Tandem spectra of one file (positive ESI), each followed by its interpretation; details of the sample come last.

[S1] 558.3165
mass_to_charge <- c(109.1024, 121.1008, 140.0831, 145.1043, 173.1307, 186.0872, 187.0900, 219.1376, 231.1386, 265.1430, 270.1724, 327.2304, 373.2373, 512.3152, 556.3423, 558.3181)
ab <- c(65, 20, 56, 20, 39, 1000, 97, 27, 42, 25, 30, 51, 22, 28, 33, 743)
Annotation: Tentative formulas, best first: C28H49NO8P+ 0.77. The first would be C28H48NO8P as [M+H]+. If C28H49NO8P+: fragments: 231.1386 C15H19O2+, 186.0872 C5H17NO4P+, 109.1024 C8H13+. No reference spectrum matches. Observed at 235 s.

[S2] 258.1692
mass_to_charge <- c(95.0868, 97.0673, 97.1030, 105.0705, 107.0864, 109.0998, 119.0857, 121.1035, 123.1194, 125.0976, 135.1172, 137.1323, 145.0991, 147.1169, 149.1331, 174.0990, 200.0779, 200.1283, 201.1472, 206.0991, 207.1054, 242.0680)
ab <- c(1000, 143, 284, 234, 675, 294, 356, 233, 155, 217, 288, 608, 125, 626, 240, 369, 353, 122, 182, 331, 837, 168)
assignment <- c("C7H11+", NA, "C7H13+", "C8H9+", "C8H11+", "C8H13+", "C9H11+", NA, NA, "C8H13O+", "C10H15+", "C10H17+", NA, "C11H15+", "C11H17+", NA, NA, "C10H18NO3+ loss of C3H6O", "C11H21O3+ loss of C2H3NO", NA, NA, NA)
Annotation: Ion formula probably C13H24NO4+. Confidence 0.79. Observed at 222 s.

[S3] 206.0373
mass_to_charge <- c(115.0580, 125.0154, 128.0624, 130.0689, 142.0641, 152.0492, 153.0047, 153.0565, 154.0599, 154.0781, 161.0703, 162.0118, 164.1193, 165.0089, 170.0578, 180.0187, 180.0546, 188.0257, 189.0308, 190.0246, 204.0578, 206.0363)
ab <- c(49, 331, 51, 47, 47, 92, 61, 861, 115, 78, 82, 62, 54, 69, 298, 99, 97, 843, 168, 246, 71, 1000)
assignment <- c(NA, "C7H6Cl+ loss of C4H3NO", NA, NA, "C10H8N+ loss of CHClO", "C11H6N+ loss of H3ClO", NA, NA, NA, NA, NA, "C9H5ClN+ loss of C2H4O", NA, "C9H6ClO+ loss of C2H3N", NA, NA, NA, "C11H7ClN+ loss of H2O", NA, NA, NA, "precursor")
Annotation: C11H9ClNO+; most likely C11H8ClNO as [M+H]+. No structure assigned. Confidence 0.80. Observed at 223 s.

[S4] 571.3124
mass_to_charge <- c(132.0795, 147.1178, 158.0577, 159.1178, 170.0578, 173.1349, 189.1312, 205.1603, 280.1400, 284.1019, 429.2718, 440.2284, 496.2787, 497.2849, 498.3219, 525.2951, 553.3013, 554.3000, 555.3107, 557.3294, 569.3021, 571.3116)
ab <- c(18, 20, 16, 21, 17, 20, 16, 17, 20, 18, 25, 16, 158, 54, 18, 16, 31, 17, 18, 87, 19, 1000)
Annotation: Precursor loses H2O to 553.3013, C2H5NO2 to 496.2787. Formula: undetermined. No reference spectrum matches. Observed at 240 s.

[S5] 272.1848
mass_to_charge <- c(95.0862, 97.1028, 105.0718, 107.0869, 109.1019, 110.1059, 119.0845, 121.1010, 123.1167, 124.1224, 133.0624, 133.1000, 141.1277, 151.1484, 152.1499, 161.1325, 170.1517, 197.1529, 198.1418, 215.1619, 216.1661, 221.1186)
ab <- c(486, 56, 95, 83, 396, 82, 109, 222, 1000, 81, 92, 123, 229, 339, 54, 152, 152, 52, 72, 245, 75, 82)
assignment <- c("C7H11+", "C7H13+", NA, "C8H11+", "C8H13+", NA, "C9H11+", "C9H13+", "C9H15+", NA, NA, "C10H13+", "C9H17O+", "C11H19+", NA, "C12H17+", NA, "C12H21O2+ loss of C2H5NO2", NA, NA, NA, NA)
Annotation: Ion formula probably C14H26NO4+. Confidence 0.61. Observed at 246 s.

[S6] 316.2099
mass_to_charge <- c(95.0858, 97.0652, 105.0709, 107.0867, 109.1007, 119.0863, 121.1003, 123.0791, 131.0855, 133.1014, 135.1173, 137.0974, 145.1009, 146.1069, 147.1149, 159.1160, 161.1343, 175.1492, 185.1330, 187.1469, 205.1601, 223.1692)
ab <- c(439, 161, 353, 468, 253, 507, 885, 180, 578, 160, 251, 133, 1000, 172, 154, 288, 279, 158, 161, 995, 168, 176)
assignment <- c("C7H11+", "C6H9O+", "C8H9+", "C8H11+", "C8H13+", "C9H11+", "C9H13+", "C8H11O+", "C10H11+", "C10H13+", "C10H15+", "C9H13O+", "C11H13+", NA, NA, "C12H15+", "C12H17+", "C13H19+", "C14H17+", "C14H19+", "C14H21O+", "C14H23O2+ loss of C2H7NO3")
Annotation: Ion formula probably C16H30NO5+. This spectrum alone may not be enough to confirm it. Confidence 0.59. Observed at 230 s.

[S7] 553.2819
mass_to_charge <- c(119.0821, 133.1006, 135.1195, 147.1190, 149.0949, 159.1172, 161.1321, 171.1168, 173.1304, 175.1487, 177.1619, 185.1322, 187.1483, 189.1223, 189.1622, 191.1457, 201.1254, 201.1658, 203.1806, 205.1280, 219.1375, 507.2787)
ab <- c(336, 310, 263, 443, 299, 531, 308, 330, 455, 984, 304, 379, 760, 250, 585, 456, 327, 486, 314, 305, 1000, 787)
assignment <- c(NA, NA, NA, "C8H19S+", NA, "C12H15+", "C12H17+", "C13H15+", NA, "C13H19+", NA, NA, "C14H19+", NA, NA, "C10H23OS+", NA, NA, "C15H23+", "C10H21O2S+", NA, "C26H44NaO6S+ loss of CH2O2")
Annotation: Ion formula probably C27H46NaO8S+. This ion alone may not settle the call. Confidence 0.80. Observed at 260 s.

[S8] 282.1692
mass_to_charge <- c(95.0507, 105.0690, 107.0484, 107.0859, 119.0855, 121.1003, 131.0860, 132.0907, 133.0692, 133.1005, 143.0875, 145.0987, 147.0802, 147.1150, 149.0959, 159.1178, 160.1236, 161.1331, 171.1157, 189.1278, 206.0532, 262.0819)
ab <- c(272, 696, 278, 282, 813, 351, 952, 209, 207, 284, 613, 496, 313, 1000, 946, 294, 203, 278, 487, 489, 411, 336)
assignment <- c("C6H7O+", "C8H9+", "C7H7O+", "C8H11+", "C9H11+", "C9H13+", "C10H11+", NA, NA, "C10H13+", NA, NA, "C10H11O+", NA, "C10H13O+", "C12H15+", NA, "C12H17+", "C13H15+", "C13H17O+ loss of C2H7NO3", NA, NA)
Annotation: C15H24NO4+; most likely C15H23NO4 as [M+H]+. No structure assigned. Confidence 0.79. Observed at 239 s.

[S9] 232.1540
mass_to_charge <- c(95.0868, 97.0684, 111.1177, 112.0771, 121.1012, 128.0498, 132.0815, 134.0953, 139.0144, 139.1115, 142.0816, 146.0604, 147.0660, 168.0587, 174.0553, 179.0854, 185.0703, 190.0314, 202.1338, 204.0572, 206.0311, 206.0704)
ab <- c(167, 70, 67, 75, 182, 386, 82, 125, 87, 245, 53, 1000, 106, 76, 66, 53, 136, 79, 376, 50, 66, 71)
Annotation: Ion formula probably C11H22NO4+. This spectrum alone may not be enough to confirm it. Some main peaks are unassigned, so the spectrum may be mixed. Observed at 216 s.

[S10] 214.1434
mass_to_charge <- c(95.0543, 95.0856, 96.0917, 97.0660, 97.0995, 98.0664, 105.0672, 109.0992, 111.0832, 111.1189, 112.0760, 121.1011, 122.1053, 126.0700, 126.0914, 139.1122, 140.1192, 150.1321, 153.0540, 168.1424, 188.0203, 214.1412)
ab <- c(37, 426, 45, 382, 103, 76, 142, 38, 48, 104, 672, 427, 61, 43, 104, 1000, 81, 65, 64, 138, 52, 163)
assignment <- c(NA, "C7H11+", NA, "C6H9O+", "C7H13+", NA, NA, NA, NA, NA, "C6H10NO+", "C9H13+ loss of C2H7NO3", NA, NA, "C7H12NO+ loss of C4H8O2", "C9H15O+ loss of C2H5NO2", NA, NA, NA, NA, NA, NA)
Annotation: C11H20NO3+; most likely C11H19NO3 as [M+H]+. No structure assigned. Confidence 0.83. Observed at 249 s.

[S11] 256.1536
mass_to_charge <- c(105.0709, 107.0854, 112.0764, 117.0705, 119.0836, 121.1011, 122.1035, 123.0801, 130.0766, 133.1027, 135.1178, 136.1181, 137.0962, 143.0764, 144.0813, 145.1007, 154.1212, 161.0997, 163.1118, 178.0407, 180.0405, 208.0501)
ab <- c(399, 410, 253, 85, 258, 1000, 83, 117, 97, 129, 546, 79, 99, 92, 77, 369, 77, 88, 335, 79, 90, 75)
assignment <- c("C8H9+", "C8H11+", "C6H10NO+", "C9H9+", NA, "C9H13+", NA, "C8H11O+", NA, "C10H13+", "C10H15+", NA, "C9H13O+", NA, "C10H10N+", "C11H13+", "C9H16NO+", NA, "C11H15O+ loss of C2H7NO3", NA, NA, NA)
Annotation: Ion formula probably C13H22NO4+. Confidence 0.65. Observed at 211 s.

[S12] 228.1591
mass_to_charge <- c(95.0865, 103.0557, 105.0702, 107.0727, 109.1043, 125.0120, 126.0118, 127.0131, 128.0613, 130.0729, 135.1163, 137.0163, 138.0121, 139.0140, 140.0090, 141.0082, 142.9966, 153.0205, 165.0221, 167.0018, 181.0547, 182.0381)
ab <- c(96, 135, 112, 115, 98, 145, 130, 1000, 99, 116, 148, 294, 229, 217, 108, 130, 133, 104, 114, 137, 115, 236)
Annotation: Small ions: 95.0865 C7H11+. Formula: undetermined. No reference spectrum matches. Observed at 220 s.

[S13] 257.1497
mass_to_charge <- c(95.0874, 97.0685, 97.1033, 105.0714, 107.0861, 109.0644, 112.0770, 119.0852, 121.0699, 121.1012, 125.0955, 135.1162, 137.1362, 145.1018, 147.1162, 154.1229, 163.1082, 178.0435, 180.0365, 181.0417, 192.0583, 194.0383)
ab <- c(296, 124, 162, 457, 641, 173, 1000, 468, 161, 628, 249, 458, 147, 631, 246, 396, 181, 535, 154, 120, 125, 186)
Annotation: Small ions: 145.1018 C11H13+, 107.0861 C8H11+, 95.0874 C7H11+. Tentative formulas, best first: C12H21N2O4+ 0.25. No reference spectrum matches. Observed at 213 s.

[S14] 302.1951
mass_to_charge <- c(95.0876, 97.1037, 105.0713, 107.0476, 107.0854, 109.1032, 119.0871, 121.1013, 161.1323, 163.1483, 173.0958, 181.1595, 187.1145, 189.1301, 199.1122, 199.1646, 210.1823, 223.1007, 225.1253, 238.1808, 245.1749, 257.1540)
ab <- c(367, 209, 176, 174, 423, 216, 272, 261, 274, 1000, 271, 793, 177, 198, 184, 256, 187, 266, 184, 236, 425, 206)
assignment <- c(NA, NA, "C8H9+", "C7H7O+", "C8H11+", NA, "C9H11+", "C9H13+", "C12H17+", "C12H19+", "C12H13O+", "C12H21O+", NA, NA, "C14H15O+", NA, NA, NA, NA, "C14H24NO2+ loss of CH2O2 + H2O", "C13H25O4+ loss of C2H3NO", NA)
Annotation: Ion formula probably C15H28NO5+. Confidence 0.53. Observed at 258 s.

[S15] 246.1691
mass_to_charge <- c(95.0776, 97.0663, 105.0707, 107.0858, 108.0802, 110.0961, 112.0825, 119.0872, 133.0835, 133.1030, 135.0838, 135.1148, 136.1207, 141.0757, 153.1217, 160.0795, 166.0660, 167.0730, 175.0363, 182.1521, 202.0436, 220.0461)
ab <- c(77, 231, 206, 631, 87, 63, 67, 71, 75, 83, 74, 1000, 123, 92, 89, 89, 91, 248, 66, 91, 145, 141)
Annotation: Ion formula probably C12H24NO4+. Some main peaks are unassigned, so the spectrum may be mixed. Observed at 250 s.

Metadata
Source given for the study: animalia
MS platform: maXis
Preparation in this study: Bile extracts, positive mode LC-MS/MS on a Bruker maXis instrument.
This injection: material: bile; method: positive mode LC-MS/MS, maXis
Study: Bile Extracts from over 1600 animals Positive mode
